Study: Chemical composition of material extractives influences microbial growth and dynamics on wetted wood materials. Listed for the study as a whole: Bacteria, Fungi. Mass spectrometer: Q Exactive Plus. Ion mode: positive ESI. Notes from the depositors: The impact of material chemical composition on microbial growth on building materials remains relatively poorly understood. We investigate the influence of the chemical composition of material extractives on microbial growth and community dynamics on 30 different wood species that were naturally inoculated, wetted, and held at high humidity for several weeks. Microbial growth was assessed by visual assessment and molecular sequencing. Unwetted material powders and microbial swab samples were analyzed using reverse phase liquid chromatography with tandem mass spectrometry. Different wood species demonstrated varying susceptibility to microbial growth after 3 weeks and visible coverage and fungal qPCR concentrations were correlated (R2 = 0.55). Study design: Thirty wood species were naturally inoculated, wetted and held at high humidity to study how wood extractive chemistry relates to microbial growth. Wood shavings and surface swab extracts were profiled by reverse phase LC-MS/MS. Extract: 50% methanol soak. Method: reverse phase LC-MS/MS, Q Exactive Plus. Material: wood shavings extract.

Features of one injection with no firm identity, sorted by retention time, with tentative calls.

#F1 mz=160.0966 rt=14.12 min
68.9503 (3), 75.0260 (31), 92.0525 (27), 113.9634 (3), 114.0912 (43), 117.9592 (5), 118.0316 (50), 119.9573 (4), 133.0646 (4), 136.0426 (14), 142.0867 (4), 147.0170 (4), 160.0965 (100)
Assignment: Likely formula C7H13NO3 ([M+H]+, ion C7H14NO3+).

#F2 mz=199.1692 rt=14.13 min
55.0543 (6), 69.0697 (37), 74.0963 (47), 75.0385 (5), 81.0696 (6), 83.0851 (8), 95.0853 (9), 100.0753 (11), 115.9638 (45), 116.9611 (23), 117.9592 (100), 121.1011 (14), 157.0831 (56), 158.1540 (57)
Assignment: Likely formula C12H22O2 ([M+H]+, ion C12H23O2+). Some main peaks are unassigned, so the spectrum may be mixed.

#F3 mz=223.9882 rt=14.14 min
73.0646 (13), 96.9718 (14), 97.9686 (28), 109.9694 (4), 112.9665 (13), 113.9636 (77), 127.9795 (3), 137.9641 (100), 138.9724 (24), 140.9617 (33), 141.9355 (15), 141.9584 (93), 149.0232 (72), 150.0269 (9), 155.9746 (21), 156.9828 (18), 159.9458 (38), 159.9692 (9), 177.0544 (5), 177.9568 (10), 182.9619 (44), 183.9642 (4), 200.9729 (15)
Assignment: Likely inorganic or metal-containing ion.

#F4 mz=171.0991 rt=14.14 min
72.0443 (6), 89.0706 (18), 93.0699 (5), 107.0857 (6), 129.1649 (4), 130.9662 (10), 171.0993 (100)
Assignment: Ion formula C7H16NaO3+; adduct and structure open. Another ion of the same compound would help confirm this.

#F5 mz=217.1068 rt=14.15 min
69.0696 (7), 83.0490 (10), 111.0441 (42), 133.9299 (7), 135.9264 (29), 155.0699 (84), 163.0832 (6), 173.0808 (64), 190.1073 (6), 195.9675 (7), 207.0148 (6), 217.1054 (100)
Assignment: [M+H]+ of C10H16O5; best candidate, uncertain: Lactone G (AA-DEG), O=C1CCCCC(=O)OCCOCCO1.
Candidates, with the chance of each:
  Lactone G (AA-DEG), O=C1CCCCC(=O)OCCOCCO1 as [M+H]+ 65%
  bis(2-hydroxyethyl) hexanedioate, O=C(CCCCC(=O)OCCO)OCCO as [M+H-H2O]+ 7%
  6-[2-(2-hydroxyethoxy)ethoxy]-6-oxohexanoic acid, O=C(O)CCCCC(=O)OCCOCCO as [M+H-H2O]+ 6%
  something else 22%
Peak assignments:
  69.0696 C5H9+
  83.0490 C5H7O+
  111.0441 C6H7O2+
  155.0699 C8H11O3+
  173.0808 C8H13O4+
  217.1054 precursor

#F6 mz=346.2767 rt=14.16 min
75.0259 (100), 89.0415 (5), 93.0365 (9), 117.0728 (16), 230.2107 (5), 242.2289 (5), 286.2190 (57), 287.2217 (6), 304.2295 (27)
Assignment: Losses from the precursor: C3H6 to 304.2295. Formula candidates: C19H40NO2S+ (81% of fragment height).

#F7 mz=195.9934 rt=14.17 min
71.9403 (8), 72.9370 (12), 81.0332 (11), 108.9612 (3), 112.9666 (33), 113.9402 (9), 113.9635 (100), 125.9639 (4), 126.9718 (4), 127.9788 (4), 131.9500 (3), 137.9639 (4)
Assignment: Likely inorganic or metal-containing ion.

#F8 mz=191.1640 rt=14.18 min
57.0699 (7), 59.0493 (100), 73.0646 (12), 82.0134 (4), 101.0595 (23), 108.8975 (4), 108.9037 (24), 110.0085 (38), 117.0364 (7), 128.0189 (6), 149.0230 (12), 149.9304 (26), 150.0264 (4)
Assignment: Likely formula C10H22O3 ([M+H]+, ion C10H23O3+). Class: Organooxygen compounds.
Candidates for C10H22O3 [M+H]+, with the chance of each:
  1-(1-butoxypropan-2-yloxy)propan-2-ol, CCCCOCC(C)OCC(C)O 6%
  3-(3-butoxypropoxy)propan-1-ol, CCCCOCCCOCCCO (in silico) 4%
  something else 90%
Peak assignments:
  57.0699 C4H9+
  59.0493 C3H7O+
  73.0646 C4H9O+
  101.0595 C5H9O2+

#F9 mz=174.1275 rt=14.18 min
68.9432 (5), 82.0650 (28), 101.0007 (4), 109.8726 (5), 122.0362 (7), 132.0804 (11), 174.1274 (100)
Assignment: Likely formula C12H15N ([M+H]+, ion C12H16N+).
Candidates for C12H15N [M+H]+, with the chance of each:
  6-(3-methylphenyl)-2,3,4,5-tetrahydropyridine, Cc1cccc(C2=NCCCC2)c1 11%
  5-benzyl-4-methyl-3,4-dihydro-2H-pyrrole, CC1CCN=C1Cc1ccccc1 3%
  something else 86%
Peak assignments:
  82.0650 C5H8N+
  132.0804 C9H10N+
  174.1274 precursor

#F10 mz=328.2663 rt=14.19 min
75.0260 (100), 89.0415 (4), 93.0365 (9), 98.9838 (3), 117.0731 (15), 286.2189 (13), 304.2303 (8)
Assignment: Losses from the precursor: C3H6 to 286.2189. Formula candidates: C19H38NOS+ (76% of fragment height). Top candidate: [M+H]+ of C19H37NOS. Under C19H38NOS+: main product ions: 286.2189 C16H32NOS+, 117.0731 C6H13S+, 93.0365 C3H9OS+, 75.0260 C3H7S+.

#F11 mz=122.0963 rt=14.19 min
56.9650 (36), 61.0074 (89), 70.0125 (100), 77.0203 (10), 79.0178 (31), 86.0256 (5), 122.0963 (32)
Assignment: Ion formula C8H12N+; adduct and structure open. This scan alone may not settle the call. Some main peaks are unassigned, so the spectrum may be mixed.

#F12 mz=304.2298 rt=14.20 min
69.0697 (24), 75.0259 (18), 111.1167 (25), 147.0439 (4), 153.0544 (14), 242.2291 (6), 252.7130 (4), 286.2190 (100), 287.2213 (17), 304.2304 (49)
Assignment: Losses from the precursor: H2O to 286.2190. Fragments with one fitting formula: 111.1167 C8H15+, 69.0697 C5H9+. Formula candidates: C16H34NO2S+ (68% of fragment height).

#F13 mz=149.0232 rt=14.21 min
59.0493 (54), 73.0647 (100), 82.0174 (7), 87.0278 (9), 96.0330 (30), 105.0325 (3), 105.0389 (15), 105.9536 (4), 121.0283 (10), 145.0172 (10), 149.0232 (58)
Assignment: Ion formula C8H5O3+; adduct and structure open. This scan alone may not settle the call. Some main peaks are unassigned, so the spectrum may be mixed.

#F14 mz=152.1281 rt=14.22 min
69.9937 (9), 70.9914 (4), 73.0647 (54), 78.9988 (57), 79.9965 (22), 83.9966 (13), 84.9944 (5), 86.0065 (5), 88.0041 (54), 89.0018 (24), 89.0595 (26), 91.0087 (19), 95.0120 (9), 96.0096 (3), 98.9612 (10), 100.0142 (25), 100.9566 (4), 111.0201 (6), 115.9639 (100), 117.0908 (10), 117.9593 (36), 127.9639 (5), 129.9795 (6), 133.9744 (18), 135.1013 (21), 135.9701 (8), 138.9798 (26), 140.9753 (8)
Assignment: Ion formula C6H18NO3+; adduct and structure open. Some main peaks are unassigned, so the spectrum may be mixed.

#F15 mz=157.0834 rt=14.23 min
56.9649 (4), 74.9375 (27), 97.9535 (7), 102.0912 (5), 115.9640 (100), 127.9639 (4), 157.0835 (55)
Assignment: Ion formula C6H14NaO3+; adduct and structure open. Another ion of the same compound would help confirm this. Some main peaks are unassigned, so the spectrum may be mixed.

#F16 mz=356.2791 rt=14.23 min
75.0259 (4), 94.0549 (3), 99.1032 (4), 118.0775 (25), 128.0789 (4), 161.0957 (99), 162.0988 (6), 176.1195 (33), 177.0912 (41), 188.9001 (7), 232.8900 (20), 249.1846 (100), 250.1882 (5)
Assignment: Best ion formula, uncertain: C20H38NO4+.
Peak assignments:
  118.0775 C9H10+•
  161.0957 C11H13O+
  176.1195 C12H16O+•
  177.0912 C11H13O2+
